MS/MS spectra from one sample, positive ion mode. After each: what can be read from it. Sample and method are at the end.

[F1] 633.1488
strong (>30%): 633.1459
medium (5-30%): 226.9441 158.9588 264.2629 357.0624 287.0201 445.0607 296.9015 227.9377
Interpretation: Reads as siloxane background ion. This scan alone may not settle the call. tR 8.1 min.

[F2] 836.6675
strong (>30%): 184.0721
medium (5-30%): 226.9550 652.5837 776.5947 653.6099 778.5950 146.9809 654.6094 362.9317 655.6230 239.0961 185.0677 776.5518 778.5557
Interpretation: A weak lead: SM 44:5;O2, C49H91N2O6P, [M+H]+. The selected precursor is its M+1 isotope peak. tR 8.2 min.

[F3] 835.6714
strong (>30%): 184.0743
medium (5-30%): 652.5939 654.6006 226.9478 146.9778 185.0766 777.5817 [C45H82N2O6P+ (C4H10 lost)] 200.9491 135.0049 778.6194 776.5787 652.5320 774.5898 355.0681
Interpretation: A weak lead: SM 44:5;O2, C49H91N2O6P, [M+H]+. tR 8.4 min.

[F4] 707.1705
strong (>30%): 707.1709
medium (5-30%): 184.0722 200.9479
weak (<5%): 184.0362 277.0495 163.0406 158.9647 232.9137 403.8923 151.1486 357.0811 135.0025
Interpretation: Reads as siloxane background ion. This scan alone may not settle the call. tR 8.5 min.

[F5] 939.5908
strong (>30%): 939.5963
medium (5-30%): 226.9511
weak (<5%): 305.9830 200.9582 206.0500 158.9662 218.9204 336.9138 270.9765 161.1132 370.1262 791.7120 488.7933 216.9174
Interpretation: Best ion formula, uncertain: C51H88O13P+. This scan alone may not settle the call. tR 8.6 min.

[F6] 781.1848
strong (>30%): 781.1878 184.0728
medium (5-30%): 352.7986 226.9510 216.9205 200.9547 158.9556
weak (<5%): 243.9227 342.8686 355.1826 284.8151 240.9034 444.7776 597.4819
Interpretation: Reads as siloxane background ion. This scan alone may not settle the call. tR 8.9 min.

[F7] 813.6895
strong (>30%): 184.0722 [C5H15NO4P+]
medium (5-30%): 200.9547 185.0759 226.9503 158.9616 216.9233 336.9333 146.9789
weak (<5%): 200.9324 270.9816 373.2151 186.0733 320.8553 184.0235
Interpretation: Probably SM 42:2;O2, C47H93N2O6P, as [M+H]+. tR 8.9 min.

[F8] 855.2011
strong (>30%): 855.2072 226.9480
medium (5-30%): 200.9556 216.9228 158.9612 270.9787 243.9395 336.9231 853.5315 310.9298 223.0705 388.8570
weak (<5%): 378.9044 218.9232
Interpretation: Best ion formula, uncertain: C42H40NaO18+. This scan alone may not settle the call. tR 9.3 min.

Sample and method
Source given for the study: animalia
Instrument: maXis
Preparation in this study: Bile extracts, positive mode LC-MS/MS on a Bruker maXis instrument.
Material: bile
Method: positive mode LC-MS/MS, maXis
Title: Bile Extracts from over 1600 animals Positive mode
Tags: Bile Acids, Animals, Bile Salts
